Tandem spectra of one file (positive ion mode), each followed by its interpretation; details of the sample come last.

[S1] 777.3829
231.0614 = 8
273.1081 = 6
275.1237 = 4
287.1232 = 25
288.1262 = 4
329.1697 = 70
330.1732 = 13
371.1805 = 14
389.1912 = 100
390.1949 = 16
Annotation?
Best ion formula, uncertain: C44H57O12+. Another ion of the same compound would help confirm this. Observed at 4.1 min.

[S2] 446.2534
122.0951 = 5 (C8H12N+)
124.1101 = 8
133.1008 = 8 (C10H13+)
145.0989 = 6
150.0922 = 27 (C9H12NO+)
151.0977 = 13
152.1049 = 6
165.1164 = 6
185.1030 = 6
324.2324 = 17 (C22H30NO+)
328.1861 = 7
352.2333 = 8
353.2328 = 5 (C20H33O5+ (C5H3NO lost))
354.2396 = 9
364.2270 = 7 (C24H30NO2+ (CH6O4 lost))
382.1883 = 5
382.2358 = 51 (C24H32NO3+ (CH2O2 + H2O lost))
383.2395 = 34
400.2467 = 100 (C24H34NO4+ (CH2O2 lost))
401.2531 = 41
428.2414 = 13 (C25H34NO5+ (H2O lost))
446.2547 = 5 (precursor)
Identity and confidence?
Best ion formula, uncertain: C25H36NO6+. Observed at 2.9 min.
Chance of each structure for C25H35NO6 [M+H]+: 0.31 Zopfiellamide A, CC1C=CC2CCCCC2C1C=CC(O)=C1C(=O)C(CC(O)(C(=O)O)C(C)C)N(C)C1=O | 0.69 none of these

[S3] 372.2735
83.0862 = 3
93.0686 = 4
95.0846 = 3
107.0849 = 16 (C8H11+)
109.1007 = 12 (C8H13+)
121.1002 = 34 (C9H13+)
123.1173 = 4 (C9H15+)
135.1163 = 6 (C10H15+)
161.1289 = 5
221.1537 = 12
273.2167 = 3
291.2310 = 100 (C19H31O2+ (CH7NO3 lost))
292.2346 = 12
319.2249 = 15 (C20H31O3+ (2 H2O + NH3 lost))
What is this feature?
Likely formula C20H34O5 ([M+NH4]+, ion C20H38NO5+). Observed at 3.5 min.

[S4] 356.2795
91.0527 = 11 (C7H7+)
97.0659 = 8 (C6H9O+)
107.0848 = 27 (C8H11+)
109.1008 = 19 (C8H13+)
119.0584 = 9
119.0853 = 24 (C9H11+)
121.0996 = 10 (C9H13+)
145.1011 = 24 (C11H13+)
159.1148 = 15
161.1317 = 9 (C12H17+)
163.1488 = 11 (C12H19+)
173.1296 = 12
187.1467 = 14 (C14H19+)
205.1592 = 22
243.2032 = 9
257.2310 = 13
275.2017 = 9 (C18H27O2+ (C2H11NO2 lost))
275.2391 = 15 (C19H31O+ (CH7NO3 lost))
285.2202 = 34 (C20H29O+ (H9NO3 lost))
303.2309 = 100 (C20H31O2+ (2 H2O + NH3 lost))
304.2408 = 11
321.2360 = 10
What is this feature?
Tentatively CC(CCC1(C)C(C)CCC2(CO)C(CO)=CCCC21)CC(=O)O (C20H34O4, [M+NH4]+). Observed at 3.5 min.
Chance of each structure for C20H34O4 [M+NH4]+: 0.52 CC(CCC1(C)C(C)CCC2(CO)C(CO)=CCCC21)CC(=O)O | 0.23 11-Deoxy-PGE1, CCCCCC(O)C=CC1CCC(=O)C1CCCCCCC(=O)O | 0.25 none of these

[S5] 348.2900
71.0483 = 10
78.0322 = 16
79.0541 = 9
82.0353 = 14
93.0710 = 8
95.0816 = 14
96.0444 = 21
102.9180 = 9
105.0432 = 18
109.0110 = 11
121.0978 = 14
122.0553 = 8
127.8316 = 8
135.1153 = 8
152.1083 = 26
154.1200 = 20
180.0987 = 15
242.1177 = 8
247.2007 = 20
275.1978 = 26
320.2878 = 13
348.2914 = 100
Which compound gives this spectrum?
Best ion formula, uncertain: C22H38NO2+. Observed at 4.4 min.

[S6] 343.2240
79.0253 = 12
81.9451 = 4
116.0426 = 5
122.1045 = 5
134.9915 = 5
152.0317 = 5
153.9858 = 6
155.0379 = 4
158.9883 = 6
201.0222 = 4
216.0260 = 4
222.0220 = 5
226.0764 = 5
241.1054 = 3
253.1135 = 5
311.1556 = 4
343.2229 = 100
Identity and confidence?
Ion formula C20H32NaO3+; adduct and structure open. Another ion of the same compound would help confirm this. Observed at 3.7 min.

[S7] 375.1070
113.0239 = 5 (C5H5O3+)
121.0626 = 8
135.0365 = 3
149.0572 = 4
151.0374 = 7 (C8H7O3+)
169.0121 = 24 (C7H5O5+)
183.0328 = 6
195.0323 = 3
197.0058 = 26 (C8H5O6+)
211.0225 = 3 (C9H7O6+)
212.0305 = 11
215.0210 = 15 (C8H7O7+)
227.0565 = 8 (C10H11O6+)
317.0548 = 3
327.0487 = 10 (C17H11O7+ (C2H8O lost))
328.0563 = 4
330.0372 = 3
342.0718 = 5
345.0616 = 45 (C17H13O8+ (C2H6 lost))
346.0626 = 15
360.0880 = 11
375.1058 = 100 (precursor)
What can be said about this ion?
[M+H]+ of C19H18O8; a weak lead is skullcapflavone II, COc1cccc(O)c1-c1cc(=O)c2c(O)c(OC)c(OC)c(OC)c2o1 or something close to it. Likely class: Flavonoids. Observed at 3.4 min.

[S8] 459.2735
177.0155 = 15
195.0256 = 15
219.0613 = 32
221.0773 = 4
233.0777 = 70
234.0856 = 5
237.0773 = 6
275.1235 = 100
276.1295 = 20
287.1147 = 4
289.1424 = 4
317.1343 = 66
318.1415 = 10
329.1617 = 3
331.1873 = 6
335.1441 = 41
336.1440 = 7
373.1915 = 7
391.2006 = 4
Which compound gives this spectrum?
Likely formula C27H38O6 ([M+H]+, ion C27H39O6+). Much of the strong signal is not assigned to this ion. Observed at 4.1 min.

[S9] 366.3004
79.0540 = 8 (C6H7+)
83.0442 = 12
91.0539 = 4 (C7H7+)
93.0679 = 8
97.0267 = 5 (C5H5O2+)
97.0616 = 6
105.0700 = 10 (C8H9+)
107.0861 = 4 (C8H11+)
109.1028 = 5 (C8H13+)
111.0435 = 5 (C6H7O2+)
127.0384 = 9 (C6H7O3+)
133.0921 = 5
149.1310 = 6 (C11H17+)
150.0956 = 5
153.0562 = 6 (C8H9O3+)
156.1013 = 5 (C8H14NO2+)
195.1282 = 4
247.2041 = 8 (C17H27O+)
275.2005 = 6
289.1086 = 4
348.2866 = 25 (C22H38NO2+ (H2O lost))
366.2987 = 100 (precursor)
Best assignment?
Best ion formula, uncertain: C22H40NO3+. Observed at 4.5 min.

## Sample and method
Acquired on: Maxis II HD Bruker q-TOF
This injection: run type: standard; material: 5-(1,2,4a,5-tetramethyl-7-oxo-3,4,8,8a-tetrahydro-2H-naphthalen-1-yl)-3-methylpentanoic acid
Project: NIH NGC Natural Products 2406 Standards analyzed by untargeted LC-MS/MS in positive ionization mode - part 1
Tags: Natural Products, NIH, Standards, Spectral libraries, Pure compounds
